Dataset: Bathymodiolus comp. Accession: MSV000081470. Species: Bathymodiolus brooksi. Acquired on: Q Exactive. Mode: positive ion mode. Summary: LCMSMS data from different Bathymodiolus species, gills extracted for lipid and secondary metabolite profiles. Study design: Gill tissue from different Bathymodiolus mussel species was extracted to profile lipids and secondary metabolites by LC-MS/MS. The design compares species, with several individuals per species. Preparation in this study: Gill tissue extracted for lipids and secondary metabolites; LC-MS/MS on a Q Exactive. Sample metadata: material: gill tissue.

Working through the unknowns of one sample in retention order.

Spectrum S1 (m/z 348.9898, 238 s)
peak_list = [(59.0499, 5, "C3H7O+"), (67.0608, 13), (101.0601, 5), (139.0155, 41), (196.9745, 18), (210.8727, 3), (215.0236, 11), (272.8743, 34), (272.9821, 100, "C6H13Cl2NaO4P+ (loss of C3H5Cl)"), (348.9904, 65, "C9H18Cl3NaO4P+ precursor")]
What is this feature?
Likely Tris(1-chloro-2-propyl)phosphate, CC(CCl)OP(=O)(OC(C)CCl)OC(C)CCl or a close isomer (C9H18Cl3O4P, [M+Na]+). Likely class: Organic phosphoric acids and derivatives.
Candidates for C9H18Cl3O4P [M+Na]+, with the chance of each: Tris(1-chloro-2-propyl)phosphate, CC(CCl)OP(=O)(OC(C)CCl)OC(C)CCl, p=46%; Tris(3-chloropropyl) phosphate, O=P(OCCCCl)(OCCCCl)OCCCCl, p=9%; Tris(2-chloropropyl) phosphate, CC(Cl)COP(=O)(OCC(C)Cl)OCC(C)Cl, p=6%; bis(1-chloropropan-2-yl) 2-chloropropyl phosphate, CC(Cl)COP(=O)(OC(C)CCl)OC(C)CCl, p=5%; something else, p=34%

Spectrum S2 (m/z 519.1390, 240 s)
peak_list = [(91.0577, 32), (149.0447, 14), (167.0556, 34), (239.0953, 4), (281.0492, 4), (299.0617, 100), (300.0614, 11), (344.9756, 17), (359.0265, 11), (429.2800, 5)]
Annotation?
Likely siloxane background ion.

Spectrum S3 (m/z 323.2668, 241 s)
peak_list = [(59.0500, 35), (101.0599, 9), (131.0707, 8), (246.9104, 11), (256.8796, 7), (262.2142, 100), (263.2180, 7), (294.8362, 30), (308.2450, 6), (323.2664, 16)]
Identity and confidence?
By mass alone: 101.0599 C5H9O2+. Formula: undetermined. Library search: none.

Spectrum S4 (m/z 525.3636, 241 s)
peak_list = [(59.0499, 14, "C3H7O+"), (101.0601, 100, "C5H9O2+"), (117.0914, 3)]
Identity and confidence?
Ion formula probably C26H53O10+.

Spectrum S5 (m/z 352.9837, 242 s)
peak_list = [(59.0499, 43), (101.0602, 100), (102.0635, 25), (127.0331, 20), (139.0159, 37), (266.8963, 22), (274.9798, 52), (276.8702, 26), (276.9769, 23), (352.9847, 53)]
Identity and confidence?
By mass alone: 101.0602 C5H9O2+. Formula: undetermined. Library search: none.

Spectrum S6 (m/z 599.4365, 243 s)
peak_list = [(57.0342, 8, "C3H5O+"), (59.0499, 100, "C3H7O+"), (99.0808, 3), (101.0602, 20, "C5H9O2+"), (115.0757, 5, "C6H11O2+"), (117.0913, 23, "C6H13O2+"), (175.1330, 2)]
Which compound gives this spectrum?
Tentatively CC(O)COC(C)COC(C)COC(C)COC(C)COCC(C)OCC(C)OCC(C)OCC(C)OCC(C)O or a related isomer (C30H62O11, [M+H]+). Likely class: Organooxygen compounds.
Candidates for C30H62O11 [M+H]+, with the chance of each: PPG (10), CC(O)COC(C)COC(C)COC(C)COC(C)COC(C)COC(C)COC(C)COC(C)COC(C)CO, p=30%; CC(O)COC(C)COC(C)COC(C)COC(C)COCC(C)OCC(C)OCC(C)OCC(C)OCC(C)O, p=13%; something else, p=57%

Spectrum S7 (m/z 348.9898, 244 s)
peak_list = [(59.0498, 6, "C3H7O+"), (84.0813, 4), (101.0605, 5), (139.0153, 37), (196.9746, 16), (215.0231, 5, "C6H13ClO4P+ (loss of C3H5Cl2Na)"), (224.9051, 3), (272.8738, 20), (272.9821, 100, "C6H13Cl2NaO4P+ (loss of C3H5Cl)"), (348.9903, 67, "C9H18Cl3NaO4P+ precursor")]
What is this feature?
Likely Tris(1-chloro-2-propyl)phosphate, CC(CCl)OP(=O)(OC(C)CCl)OC(C)CCl or a close isomer (C9H18Cl3O4P, [M+Na]+). Likely class: Organic phosphoric acids and derivatives.
Candidates for C9H18Cl3O4P [M+Na]+, with the chance of each: Tris(1-chloro-2-propyl)phosphate, CC(CCl)OP(=O)(OC(C)CCl)OC(C)CCl, p=50%; Tris(3-chloropropyl) phosphate, O=P(OCCCCl)(OCCCCl)OCCCCl, p=7%; Tris(2-chloropropyl) phosphate, CC(Cl)COP(=O)(OCC(C)Cl)OCC(C)Cl, p=6%; bis(1-chloropropan-2-yl) 2-chloropropyl phosphate, CC(Cl)COP(=O)(OC(C)CCl)OC(C)CCl, p=6%; something else, p=31%

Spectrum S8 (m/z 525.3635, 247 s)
peak_list = [(59.0500, 15, "C3H7O+"), (101.0601, 100, "C5H9O2+")]
What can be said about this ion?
Ion formula probably C26H53O10+.

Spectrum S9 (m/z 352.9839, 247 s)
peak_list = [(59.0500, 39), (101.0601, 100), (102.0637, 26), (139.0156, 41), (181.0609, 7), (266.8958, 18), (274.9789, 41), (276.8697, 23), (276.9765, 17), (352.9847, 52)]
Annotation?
By mass alone: 101.0601 C5H9O2+. Formula: undetermined. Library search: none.

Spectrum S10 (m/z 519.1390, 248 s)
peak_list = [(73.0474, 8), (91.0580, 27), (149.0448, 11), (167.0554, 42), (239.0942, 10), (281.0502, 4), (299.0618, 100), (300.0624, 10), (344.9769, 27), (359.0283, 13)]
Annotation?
Likely siloxane background ion.

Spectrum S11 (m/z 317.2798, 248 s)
peak_list = [(163.1099, 7), (238.2157, 8), (240.8676, 6), (256.2271, 100, "C15H30NO2+ (loss of C2H7NO)"), (257.2297, 7), (258.8771, 39), (271.0276, 11), (284.8566, 10), (288.8430, 18), (302.8670, 31)]
Annotation?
Ion formula probably C17H37N2O3+.
Candidates for C17H36N2O3 [M+H]+, with the chance of each: CCCCCCCCCCCC(=O)NCC(O)C[N+](C)(C)[O-] (in silico), p=13%; something else, p=87%

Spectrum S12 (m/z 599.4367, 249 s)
peak_list = [(57.0342, 8, "C3H5O+"), (59.0500, 100, "C3H7O+"), (101.0600, 19, "C5H9O2+"), (115.0755, 5, "C6H11O2+"), (117.0911, 20, "C6H13O2+")]
What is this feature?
Tentatively CC(O)COC(C)COC(C)COC(C)COC(C)COCC(C)OCC(C)OCC(C)OCC(C)OCC(C)O or a related isomer (C30H62O11, [M+H]+). Likely class: Organooxygen compounds.
Candidates for C30H62O11 [M+H]+, with the chance of each: PPG (10), CC(O)COC(C)COC(C)COC(C)COC(C)COC(C)COC(C)COC(C)COC(C)COC(C)CO, p=30%; CC(O)COC(C)COC(C)COC(C)COC(C)COCC(C)OCC(C)OCC(C)OCC(C)OCC(C)O, p=13%; something else, p=57%

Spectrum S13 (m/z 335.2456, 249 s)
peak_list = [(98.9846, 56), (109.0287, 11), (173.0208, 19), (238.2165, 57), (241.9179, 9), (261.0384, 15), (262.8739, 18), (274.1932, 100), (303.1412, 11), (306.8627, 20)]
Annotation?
By mass alone: 109.0287 C6H5O2+. Formula: undetermined. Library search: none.

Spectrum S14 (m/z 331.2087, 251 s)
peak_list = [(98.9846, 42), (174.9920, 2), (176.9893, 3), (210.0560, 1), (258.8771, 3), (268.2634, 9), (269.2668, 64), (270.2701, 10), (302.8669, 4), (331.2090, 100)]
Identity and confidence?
Composition C15H32NaO6+; not identified further. Another ion of the same compound would help confirm this.

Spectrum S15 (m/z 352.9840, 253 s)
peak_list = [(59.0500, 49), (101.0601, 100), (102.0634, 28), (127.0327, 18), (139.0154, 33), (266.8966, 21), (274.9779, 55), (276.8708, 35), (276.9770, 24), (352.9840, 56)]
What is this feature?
By mass alone: 101.0601 C5H9O2+. Formula: undetermined. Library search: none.

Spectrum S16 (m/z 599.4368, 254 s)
peak_list = [(57.0343, 9, "C3H5O+"), (59.0500, 100, "C3H7O+"), (73.8769, 2), (101.0601, 28, "C5H9O2+"), (115.0759, 4), (117.0913, 22, "C6H13O2+"), (175.1328, 3), (178.0704, 2), (282.6932, 2), (461.7882, 2)]
Annotation?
Tentatively CC(O)COC(C)COC(C)COC(C)COC(C)COCC(C)OCC(C)OCC(C)OCC(C)OCC(C)O or a related isomer (C30H62O11, [M+H]+). Likely class: Organooxygen compounds.
Candidates for C30H62O11 [M+H]+, with the chance of each: PPG (10), CC(O)COC(C)COC(C)COC(C)COC(C)COC(C)COC(C)COC(C)COC(C)COC(C)CO, p=30%; CC(O)COC(C)COC(C)COC(C)COC(C)COCC(C)OCC(C)OCC(C)OCC(C)OCC(C)O, p=13%; something else, p=57%

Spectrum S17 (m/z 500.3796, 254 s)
peak_list = [(57.0342, 7, "C3H5O+"), (59.0500, 100, "C3H7O+"), (115.0755, 7, "C6H11O2+"), (117.0912, 30, "C6H13O2+"), (175.1330, 9, "C9H19O3+"), (276.9504, 5)]
Identity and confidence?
[M+NH4]+ of C24H50O9, probably PPG (8), CC(O)COC(C)COC(C)COC(C)COC(C)COC(C)COC(C)COC(C)CO. Likely class: Organooxygen compounds.
Candidates for C24H50O9 [M+NH4]+, with the chance of each: PPG (8), CC(O)COC(C)COC(C)COC(C)COC(C)COC(C)COC(C)COC(C)CO, p=72%; CC(O)COC(C)COC(C)COC(C)COCC(C)OCC(C)OCC(C)OCC(C)O, p=6%; something else, p=22%

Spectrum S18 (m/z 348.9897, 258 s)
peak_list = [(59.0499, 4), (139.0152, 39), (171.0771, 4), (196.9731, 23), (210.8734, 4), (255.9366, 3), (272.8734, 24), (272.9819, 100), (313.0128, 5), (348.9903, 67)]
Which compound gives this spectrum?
Composition C9H18Cl3NaO4P+; not identified further.

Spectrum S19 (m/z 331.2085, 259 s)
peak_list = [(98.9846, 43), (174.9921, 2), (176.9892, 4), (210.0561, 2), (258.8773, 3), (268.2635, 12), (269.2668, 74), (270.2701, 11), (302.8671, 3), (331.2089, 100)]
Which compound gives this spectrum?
Composition C15H32NaO6+; not identified further. Another ion of the same compound would help confirm this.

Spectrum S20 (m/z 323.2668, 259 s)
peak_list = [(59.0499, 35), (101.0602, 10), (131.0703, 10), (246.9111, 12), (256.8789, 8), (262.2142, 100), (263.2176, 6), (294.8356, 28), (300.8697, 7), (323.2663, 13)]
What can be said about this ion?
By mass alone: 101.0602 C5H9O2+. Formula: undetermined. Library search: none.

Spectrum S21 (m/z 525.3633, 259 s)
peak_list = [(59.0499, 14, "C3H7O+"), (101.0601, 100, "C5H9O2+")]
Identity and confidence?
Ion formula probably C26H53O10+.
Candidates for C26H52O10 [M+H]+, with the chance of each: CC(=O)OCCCOCCCOCCCOCCCOCCCOCCCOCCCOCCCO, p=28%; CCCCCCCOCCOCCOCCOCCOCCOCCOCCOCCC(=O)OCC, p=4%; something else, p=68%

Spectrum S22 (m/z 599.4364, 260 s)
peak_list = [(57.0341, 5, "C3H5O+"), (59.0499, 100, "C3H7O+"), (99.0806, 2), (101.0602, 21, "C5H9O2+"), (115.0755, 6, "C6H11O2+"), (117.0914, 17, "C6H13O2+")]
Which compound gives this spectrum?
Tentatively CC(O)COC(C)COC(C)COC(C)COC(C)COCC(C)OCC(C)OCC(C)OCC(C)OCC(C)O or a related isomer (C30H62O11, [M+H]+). Likely class: Organooxygen compounds.
Candidates for C30H62O11 [M+H]+, with the chance of each: PPG (10), CC(O)COC(C)COC(C)COC(C)COC(C)COC(C)COC(C)COC(C)COC(C)COC(C)CO, p=30%; CC(O)COC(C)COC(C)COC(C)COC(C)COCC(C)OCC(C)OCC(C)OCC(C)OCC(C)O, p=13%; something else, p=57%

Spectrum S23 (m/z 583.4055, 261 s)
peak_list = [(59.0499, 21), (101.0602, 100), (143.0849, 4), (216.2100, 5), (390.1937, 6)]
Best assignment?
By mass alone: 101.0602 C5H9O2+. Ranked ion formulas (unconfirmed): C29H59O11+, score 0.28. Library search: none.

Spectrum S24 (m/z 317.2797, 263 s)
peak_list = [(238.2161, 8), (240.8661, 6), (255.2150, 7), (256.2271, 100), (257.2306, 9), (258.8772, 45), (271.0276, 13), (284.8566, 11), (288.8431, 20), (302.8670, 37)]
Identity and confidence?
Ion formula probably C17H37N2O3+.

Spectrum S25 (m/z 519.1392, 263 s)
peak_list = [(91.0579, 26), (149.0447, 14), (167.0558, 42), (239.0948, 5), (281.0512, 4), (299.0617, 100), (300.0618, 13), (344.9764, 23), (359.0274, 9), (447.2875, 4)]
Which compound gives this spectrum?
Likely siloxane background ion.

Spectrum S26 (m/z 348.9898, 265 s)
peak_list = [(59.0500, 5, "C3H7O+"), (101.0601, 4), (139.0157, 40), (145.9511, 2), (196.9742, 17), (210.8733, 3), (215.0235, 13), (272.8741, 19), (272.9822, 100), (348.9903, 71, "C9H18Cl3NaO4P+ precursor")]
Which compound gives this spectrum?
Likely Tris(1-chloro-2-propyl)phosphate, CC(CCl)OP(=O)(OC(C)CCl)OC(C)CCl or a close isomer (C9H18Cl3O4P, [M+Na]+). Likely class: Organic phosphoric acids and derivatives.
Candidates for C9H18Cl3O4P [M+Na]+, with the chance of each: Tris(1-chloro-2-propyl)phosphate, CC(CCl)OP(=O)(OC(C)CCl)OC(C)CCl, p=50%; Tris(3-chloropropyl) phosphate, O=P(OCCCCl)(OCCCCl)OCCCCl, p=7%; Tris(2-chloropropyl) phosphate, CC(Cl)COP(=O)(OCC(C)Cl)OCC(C)Cl, p=6%; bis(1-chloropropan-2-yl) 2-chloropropyl phosphate, CC(Cl)COP(=O)(OC(C)CCl)OC(C)CCl, p=6%; something else, p=31%

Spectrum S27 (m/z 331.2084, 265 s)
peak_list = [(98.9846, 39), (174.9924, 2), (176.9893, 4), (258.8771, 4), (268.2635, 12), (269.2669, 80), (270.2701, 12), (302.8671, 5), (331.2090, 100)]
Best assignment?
Composition C15H32NaO6+; not identified further. Another ion of the same compound would help confirm this.

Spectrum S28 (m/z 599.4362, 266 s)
peak_list = [(57.0343, 9, "C3H5O+"), (59.0500, 100, "C3H7O+"), (101.0601, 23, "C5H9O2+"), (115.0755, 4, "C6H11O2+"), (117.0913, 17, "C6H13O2+"), (356.9517, 2)]
Identity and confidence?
Tentatively CC(O)COC(C)COC(C)COC(C)COC(C)COCC(C)OCC(C)OCC(C)OCC(C)OCC(C)O or a related isomer (C30H62O11, [M+H]+). Likely class: Organooxygen compounds.
Candidates for C30H62O11 [M+H]+, with the chance of each: PPG (10), CC(O)COC(C)COC(C)COC(C)COC(C)COC(C)COC(C)COC(C)COC(C)COC(C)CO, p=30%; CC(O)COC(C)COC(C)COC(C)COC(C)COCC(C)OCC(C)OCC(C)OCC(C)OCC(C)O, p=13%; something else, p=57%

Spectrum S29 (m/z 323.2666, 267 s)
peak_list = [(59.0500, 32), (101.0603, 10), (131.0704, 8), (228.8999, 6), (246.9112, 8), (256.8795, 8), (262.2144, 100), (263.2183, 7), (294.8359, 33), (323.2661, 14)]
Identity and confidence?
By mass alone: 101.0603 C5H9O2+. Formula: undetermined. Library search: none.

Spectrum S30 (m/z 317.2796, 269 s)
peak_list = [(118.0866, 6, "C5H12NO2+ (loss of C12H25NO)"), (238.2168, 7, "C15H28NO+ (loss of C2H9NO2)"), (255.2510, 7), (256.2271, 100, "C15H30NO2+ (loss of C2H7NO)"), (257.2298, 7), (258.8772, 38), (271.0281, 9), (284.8575, 9), (288.8427, 18), (302.8671, 37)]
What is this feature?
Ion formula probably C17H37N2O3+.
Candidates for C17H36N2O3 [M+H]+, with the chance of each: CCCCCCCCCCCC(=O)NCC(O)C[N+](C)(C)[O-] (in silico), p=13%; something else, p=87%

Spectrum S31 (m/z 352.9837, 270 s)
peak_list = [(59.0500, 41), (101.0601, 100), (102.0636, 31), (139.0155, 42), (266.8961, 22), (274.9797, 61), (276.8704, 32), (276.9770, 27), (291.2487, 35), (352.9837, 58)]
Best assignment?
By mass alone: 101.0601 C5H9O2+. Formula: undetermined. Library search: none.

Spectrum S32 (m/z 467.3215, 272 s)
peak_list = [(59.0499, 13, "C3H7O+"), (101.0602, 100, "C5H9O2+"), (264.9959, 2), (268.9466, 5)]
Which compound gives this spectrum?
Ion formula probably C23H47O9+.
Candidates for C23H46O9 [M+H]+, with the chance of each: CC(=O)OC(C)COC(C)COC(C)COC(C)COC(C)COC(C)COC(C)CO (in silico), p=11%; something else, p=89%

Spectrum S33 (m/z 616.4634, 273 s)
peak_list = [(57.0342, 11, "C3H5O+"), (59.0500, 100, "C3H7O+"), (101.0604, 2), (115.0757, 3), (117.0914, 36, "C6H13O2+"), (175.1332, 3)]
Best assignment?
Tentatively PPG (10), CC(O)COC(C)COC(C)COC(C)COC(C)COC(C)COC(C)COC(C)COC(C)COC(C)CO (C30H62O11, [M+NH4]+). Likely class: Organooxygen compounds.
Candidates for C30H62O11 [M+NH4]+, with the chance of each: PPG (10), CC(O)COC(C)COC(C)COC(C)COC(C)COC(C)COC(C)COC(C)COC(C)COC(C)CO, p=58%; CC(O)COC(C)COC(C)COC(C)COC(C)COCC(C)OCC(C)OCC(C)OCC(C)OCC(C)O, p=6%; something else, p=36%

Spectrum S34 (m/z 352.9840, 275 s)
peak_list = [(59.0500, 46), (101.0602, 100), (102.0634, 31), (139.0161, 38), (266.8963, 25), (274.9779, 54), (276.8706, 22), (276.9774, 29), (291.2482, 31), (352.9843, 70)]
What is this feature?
By mass alone: 101.0602 C5H9O2+. Formula: undetermined. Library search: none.
